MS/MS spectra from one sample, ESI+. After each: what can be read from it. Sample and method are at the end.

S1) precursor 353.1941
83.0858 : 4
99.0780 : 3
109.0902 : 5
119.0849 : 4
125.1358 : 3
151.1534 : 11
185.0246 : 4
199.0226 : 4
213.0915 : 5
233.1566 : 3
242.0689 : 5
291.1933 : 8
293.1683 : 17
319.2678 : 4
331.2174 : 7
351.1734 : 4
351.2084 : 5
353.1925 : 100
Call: The ion is C17H30NaO6+. A better scan would help confirm this. RT = 5.5 min

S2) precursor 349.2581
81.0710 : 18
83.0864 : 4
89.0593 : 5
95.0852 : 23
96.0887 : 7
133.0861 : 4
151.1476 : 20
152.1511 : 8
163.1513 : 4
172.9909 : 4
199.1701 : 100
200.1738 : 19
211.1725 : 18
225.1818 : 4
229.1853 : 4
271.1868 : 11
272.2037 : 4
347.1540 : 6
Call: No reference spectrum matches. Candidate ion formulas, none certain: C18H37O6+, score 0.25. Small ions: 95.0852 C7H11+. RT = 5.5 min

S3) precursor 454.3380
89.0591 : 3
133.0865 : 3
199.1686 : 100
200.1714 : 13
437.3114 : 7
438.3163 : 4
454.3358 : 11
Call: [M+NH4]+ of C22H44O8, probably CCCCCCCCCC(=O)OCCOCCOCCOCCOCCOCCO. Class: Fatty Acyls. RT = 5.6 min.
Structure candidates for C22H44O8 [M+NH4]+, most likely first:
77% CCCCCCCCCC(=O)OCCOCCOCCOCCOCCOCCO
23% not listed
Peaks:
199.1686: C12H23O2+ (piece *CCOC(=O)CCCCCCCCC)
437.3114: C22H45O8+ loss of NH3
454.3358: C22H48NO8+ precursor

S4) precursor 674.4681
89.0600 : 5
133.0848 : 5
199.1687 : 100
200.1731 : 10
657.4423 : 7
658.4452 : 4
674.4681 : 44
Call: [M+NH4]+ of C32H64O13, probably CCCCCCCCCC(=O)OCCOCCOCCOCCOCCOCCOCCOCCOCCOCCOCCO. Class: Fatty Acyls. RT = 5.6 min.
Structure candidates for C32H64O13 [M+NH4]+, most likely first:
76% CCCCCCCCCC(=O)OCCOCCOCCOCCOCCOCCOCCOCCOCCOCCOCCO
24% not listed
Peaks:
89.0600: C4H9O2+ (piece *CCOCCO)
133.0848: C6H13O3+ (piece *CCOCCOCCO)
199.1687: C12H23O2+ (piece *CCOC(=O)CCCCCCCCC)
657.4423: C32H65O13+ loss of NH3
674.4681: C32H68NO13+ precursor

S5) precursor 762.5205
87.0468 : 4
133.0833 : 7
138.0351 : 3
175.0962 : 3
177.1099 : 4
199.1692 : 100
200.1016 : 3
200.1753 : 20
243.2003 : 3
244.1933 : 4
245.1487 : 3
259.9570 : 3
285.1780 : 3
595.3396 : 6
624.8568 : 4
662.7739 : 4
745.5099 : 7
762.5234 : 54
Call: Tentatively CCCCCCCCCC(=O)OCCOCCOCCOCCOCCOCCOCCOCCOCCOCCOCCOCCOCCO (C36H72O15, [M+NH4]+). A better scan would help confirm this. RT = 5.6 min.
Structure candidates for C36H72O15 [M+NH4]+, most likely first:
62% CCCCCCCCCC(=O)OCCOCCOCCOCCOCCOCCOCCOCCOCCOCCOCCOCCOCCO
38% not listed
Peaks:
199.1692: C12H23O2+
762.5234: C36H76NO15+ precursor

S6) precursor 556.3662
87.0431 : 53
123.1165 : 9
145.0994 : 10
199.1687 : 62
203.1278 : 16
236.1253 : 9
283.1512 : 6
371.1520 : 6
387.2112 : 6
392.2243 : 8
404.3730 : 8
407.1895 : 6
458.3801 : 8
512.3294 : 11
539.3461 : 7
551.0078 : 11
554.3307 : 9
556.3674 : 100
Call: Tentatively CCCCCCCCCC(=O)OCCOCCOCCOCCOCCOCCOCCOCC(=O)O (C26H50O11, [M+NH4]+). A better scan would help confirm this. RT = 5.6 min.
Structure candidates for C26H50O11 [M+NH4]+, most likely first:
64% CCCCCCCCCC(=O)OCCOCCOCCOCCOCCOCCOCCOCC(=O)O
36% not listed
Peaks:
87.0431: C4H7O2+
123.1165: C9H15+
199.1687: C12H23O2+
203.1278: C10H19O4+
371.1520: C14H27O11+
404.3730: C23H50NO4+
556.3674: C26H54NO11+ precursor

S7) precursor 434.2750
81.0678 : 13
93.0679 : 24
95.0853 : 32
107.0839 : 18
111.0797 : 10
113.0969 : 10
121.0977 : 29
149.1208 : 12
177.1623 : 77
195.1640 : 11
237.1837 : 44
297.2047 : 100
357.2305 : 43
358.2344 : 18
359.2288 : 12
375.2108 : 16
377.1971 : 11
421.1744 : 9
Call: Likely formula C21H36O8 ([M+NH4]+, ion C21H40NO8+). A better scan would help confirm this. RT = 5.7 min.
Structure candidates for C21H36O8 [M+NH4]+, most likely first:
12% CC(=CCCC(C)OC1OC(CO)C(O)C(O)C1O)CCC1CC(=O)OC1(C)C
88% not listed
Peaks:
95.0853: C7H11+
111.0797: C7H11O+
113.0969: C7H13O+
177.1623: C13H21+
237.1837: C15H25O2+
297.2047: C17H29O4+

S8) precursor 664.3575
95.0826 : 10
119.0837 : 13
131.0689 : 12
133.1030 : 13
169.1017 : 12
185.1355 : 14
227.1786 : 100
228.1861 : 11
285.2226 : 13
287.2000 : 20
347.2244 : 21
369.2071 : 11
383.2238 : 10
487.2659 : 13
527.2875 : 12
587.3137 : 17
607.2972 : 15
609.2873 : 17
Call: Best ion formula, uncertain: C31H54NO14+. Another ion of the same compound would help confirm this. RT = 5.7 min.
Peaks:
169.1017: C13H13+
227.1786: C17H23+
228.1861: C17H24+•
287.2000: C19H27O2+
347.2244: C24H29NO+•
487.2659: C28H39O7+
527.2875: C30H41NO7+•

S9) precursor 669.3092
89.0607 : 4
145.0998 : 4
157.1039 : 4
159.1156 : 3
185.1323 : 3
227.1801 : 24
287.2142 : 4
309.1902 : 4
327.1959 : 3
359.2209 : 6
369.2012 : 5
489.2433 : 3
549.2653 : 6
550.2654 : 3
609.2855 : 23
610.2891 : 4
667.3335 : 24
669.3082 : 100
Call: Best ion formula, uncertain: C31H50NaO14+. RT = 5.7 min.
Peaks:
145.0998: C11H13+
159.1156: C12H15+
185.1323: C14H17+
227.1801: C17H23+
309.1902: C14H29O7+
327.1959: C21H27O3+
359.2209: C22H31O4+
369.2012: C21H30NaO4+
489.2433: C25H38NaO8+
609.2855: C29H46NaO12+ loss of C2H4O2
669.3082: C31H50NaO14+ precursor

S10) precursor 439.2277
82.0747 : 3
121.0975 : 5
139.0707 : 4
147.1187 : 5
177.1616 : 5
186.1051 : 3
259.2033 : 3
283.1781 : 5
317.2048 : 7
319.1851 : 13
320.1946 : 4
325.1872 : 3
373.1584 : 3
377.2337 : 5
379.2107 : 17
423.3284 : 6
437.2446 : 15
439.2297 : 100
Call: Best ion formula, uncertain: C21H36NaO8+. A better scan would help confirm this. RT = 5.7 min

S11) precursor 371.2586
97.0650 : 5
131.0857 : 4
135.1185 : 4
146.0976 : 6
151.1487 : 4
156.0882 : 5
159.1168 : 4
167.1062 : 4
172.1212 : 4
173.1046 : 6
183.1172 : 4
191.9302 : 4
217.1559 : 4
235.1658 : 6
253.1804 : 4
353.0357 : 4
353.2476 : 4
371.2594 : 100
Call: Best ion formula, uncertain: C24H35O3+. RT = 5.8 min

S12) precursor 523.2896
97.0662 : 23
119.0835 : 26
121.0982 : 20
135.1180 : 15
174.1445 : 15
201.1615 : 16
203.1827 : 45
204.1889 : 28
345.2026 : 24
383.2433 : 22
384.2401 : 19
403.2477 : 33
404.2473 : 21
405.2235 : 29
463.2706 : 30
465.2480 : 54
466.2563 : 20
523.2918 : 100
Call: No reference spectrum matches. Formula: undetermined. RT = 5.8 min

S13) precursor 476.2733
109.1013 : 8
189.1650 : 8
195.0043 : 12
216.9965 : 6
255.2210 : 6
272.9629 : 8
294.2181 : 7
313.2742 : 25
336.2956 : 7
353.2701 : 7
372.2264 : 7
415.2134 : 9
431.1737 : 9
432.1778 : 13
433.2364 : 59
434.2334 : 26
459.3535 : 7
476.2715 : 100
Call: The ion is C21H44NNaO7P+. RT = 5.8 min

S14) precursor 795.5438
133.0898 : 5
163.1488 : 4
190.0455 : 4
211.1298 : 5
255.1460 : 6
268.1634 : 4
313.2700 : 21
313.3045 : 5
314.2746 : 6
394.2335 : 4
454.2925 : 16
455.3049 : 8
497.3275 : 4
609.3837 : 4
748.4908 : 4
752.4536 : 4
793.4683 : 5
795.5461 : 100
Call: Best ion formula, uncertain: C39H80NaO14+. Another ion of the same compound would help confirm this. RT = 5.8 min

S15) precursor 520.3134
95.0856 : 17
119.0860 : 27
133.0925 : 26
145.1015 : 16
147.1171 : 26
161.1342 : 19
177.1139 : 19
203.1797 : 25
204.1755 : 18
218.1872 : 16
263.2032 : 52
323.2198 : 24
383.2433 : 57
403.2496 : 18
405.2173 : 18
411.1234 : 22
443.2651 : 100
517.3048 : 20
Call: The ion is C25H46NO10+. A better scan would help confirm this. RT = 5.8 min.
Peaks:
95.0856: C7H11+
119.0860: C9H11+
145.1015: C11H13+
147.1171: C11H15+
177.1139: C11H15NO+•
203.1797: C15H23+
204.1755: C14H22N+
323.2198: C19H31O4+
383.2433: C21H35O6+
403.2496: C24H35O5+
443.2651: C23H39O8+ loss of C2H7NO2

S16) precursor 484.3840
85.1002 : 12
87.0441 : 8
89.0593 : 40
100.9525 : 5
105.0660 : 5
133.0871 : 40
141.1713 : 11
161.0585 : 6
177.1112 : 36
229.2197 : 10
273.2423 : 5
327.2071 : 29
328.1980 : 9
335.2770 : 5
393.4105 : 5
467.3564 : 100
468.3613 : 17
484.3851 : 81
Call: Tentatively CCCCCCCCCCOCCOCCOCCOCCOCCOCCOCCO or a related isomer (C24H50O8, [M+NH4]+). Class: Organooxygen compounds. RT = 5.9 min.
Structure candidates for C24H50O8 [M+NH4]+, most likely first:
55% CCCCCCCCCCOCCOCCOCCOCCOCCOCCOCCO
6% CC(C)CCCCCCCOCCOCCOCCOCCOCCOCCOCCO
39% not listed
Peaks:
85.1002: C6H13+
87.0441: C4H7O2+
89.0593: C4H9O2+
161.0585: C10H9O2+
177.1112: C8H17O4+
328.1980: C13H30NO8+
335.2770: C18H39O5+
467.3564: C24H51O8+ loss of NH3
484.3851: C24H54NO8+ precursor

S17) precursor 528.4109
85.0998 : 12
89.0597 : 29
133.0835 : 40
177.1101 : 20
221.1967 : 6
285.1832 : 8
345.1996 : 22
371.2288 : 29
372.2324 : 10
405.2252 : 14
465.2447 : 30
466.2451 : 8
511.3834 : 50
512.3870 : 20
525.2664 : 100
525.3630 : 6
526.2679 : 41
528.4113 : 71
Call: Best ion formula, uncertain: C26H58NO9+. A better scan would help confirm this. Much of the strong signal is not assigned to this ion. RT = 5.9 min

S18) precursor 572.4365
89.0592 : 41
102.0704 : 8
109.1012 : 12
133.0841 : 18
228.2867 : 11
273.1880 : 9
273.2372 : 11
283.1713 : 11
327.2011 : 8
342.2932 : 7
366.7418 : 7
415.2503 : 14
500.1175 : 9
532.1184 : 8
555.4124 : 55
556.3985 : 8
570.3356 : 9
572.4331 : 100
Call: Best ion formula, uncertain: C28H62NO10+. RT = 5.9 min

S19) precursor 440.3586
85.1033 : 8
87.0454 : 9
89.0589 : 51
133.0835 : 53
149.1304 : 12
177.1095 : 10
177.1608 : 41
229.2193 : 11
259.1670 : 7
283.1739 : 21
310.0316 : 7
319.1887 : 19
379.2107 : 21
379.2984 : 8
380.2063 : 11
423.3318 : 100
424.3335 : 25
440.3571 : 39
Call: The ion is C22H50NO7+. A better scan would help confirm this. RT = 5.9 min

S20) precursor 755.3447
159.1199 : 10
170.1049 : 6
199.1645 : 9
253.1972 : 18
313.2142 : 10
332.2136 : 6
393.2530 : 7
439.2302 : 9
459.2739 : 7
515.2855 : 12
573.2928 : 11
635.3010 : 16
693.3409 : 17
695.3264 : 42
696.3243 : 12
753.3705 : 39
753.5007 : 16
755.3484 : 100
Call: Best ion formula, uncertain: C35H56NaO16+. Another ion of the same compound would help confirm this. RT = 5.9 min.
Peaks:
332.2136: C24H28O+•
459.2739: C27H39O6+
515.2855: C26H43O10+
573.2928: C28H45O12+
693.3409: C34H54NaO13+ loss of CH2O3
755.3484: C35H56NaO16+ precursor

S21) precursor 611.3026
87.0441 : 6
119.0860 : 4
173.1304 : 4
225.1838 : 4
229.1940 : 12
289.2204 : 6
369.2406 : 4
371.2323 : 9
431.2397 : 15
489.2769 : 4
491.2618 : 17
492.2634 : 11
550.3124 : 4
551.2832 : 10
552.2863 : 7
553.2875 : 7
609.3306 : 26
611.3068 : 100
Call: Best ion formula, uncertain: C29H48NaO12+. A better scan would help confirm this. RT = 5.9 min.
Peaks:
87.0441: C4H7O2+
119.0860: C9H11+
225.1838: C14H25O2+
229.1940: C17H25+
369.2406: C22H34NaO3+
431.2397: C23H36NaO6+
550.3124: C28H47NaO9+•
552.2863: C27H45NaO10+•
611.3068: C29H48NaO12+ precursor

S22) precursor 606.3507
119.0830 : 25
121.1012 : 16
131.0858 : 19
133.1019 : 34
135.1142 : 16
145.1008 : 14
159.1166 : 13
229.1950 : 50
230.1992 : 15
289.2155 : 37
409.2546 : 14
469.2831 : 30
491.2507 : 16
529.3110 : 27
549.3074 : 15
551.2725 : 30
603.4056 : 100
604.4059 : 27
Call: Best ion formula, uncertain: C29H52NO12+. A better scan would help confirm this. RT = 5.9 min

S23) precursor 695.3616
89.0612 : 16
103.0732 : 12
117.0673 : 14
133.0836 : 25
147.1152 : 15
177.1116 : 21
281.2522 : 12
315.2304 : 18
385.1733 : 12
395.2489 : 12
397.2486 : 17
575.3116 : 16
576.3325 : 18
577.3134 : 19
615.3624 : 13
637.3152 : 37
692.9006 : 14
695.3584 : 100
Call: Best ion formula, uncertain: C36H55O13+. A better scan would help confirm this. RT = 6.0 min

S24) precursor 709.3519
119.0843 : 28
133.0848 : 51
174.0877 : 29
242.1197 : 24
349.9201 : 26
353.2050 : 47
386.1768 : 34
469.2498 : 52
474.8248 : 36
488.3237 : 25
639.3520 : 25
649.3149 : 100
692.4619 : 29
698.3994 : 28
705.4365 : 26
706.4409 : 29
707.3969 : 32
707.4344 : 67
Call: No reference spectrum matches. Formula: undetermined. RT = 6.0 min

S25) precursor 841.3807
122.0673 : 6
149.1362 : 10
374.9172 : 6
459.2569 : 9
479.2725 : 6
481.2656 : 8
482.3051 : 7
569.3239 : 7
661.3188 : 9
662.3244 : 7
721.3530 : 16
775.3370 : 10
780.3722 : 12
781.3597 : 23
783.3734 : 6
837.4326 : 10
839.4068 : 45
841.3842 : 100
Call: Best ion formula, uncertain: C41H54N8NaO10+. A better scan would help confirm this. RT = 6.0 min.
Peaks:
780.3722: C40H51N7NaO8+ loss of CH3NO2
781.3597: C39H50N8NaO8+ loss of C2H4O2
783.3734: C39H52N8NaO8+ loss of C2H2O2
841.3842: C41H54N8NaO10+ precursor

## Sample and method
Organism: Homo sapiens
Mass spectrometer: maXis
Study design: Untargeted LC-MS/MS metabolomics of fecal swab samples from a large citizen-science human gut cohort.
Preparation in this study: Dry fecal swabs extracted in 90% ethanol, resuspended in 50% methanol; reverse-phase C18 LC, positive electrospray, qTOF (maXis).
Clinical group: healthy
Extract: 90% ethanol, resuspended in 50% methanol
Material: feces
Project: AmericanGut3K dataset
Tags: Fecal
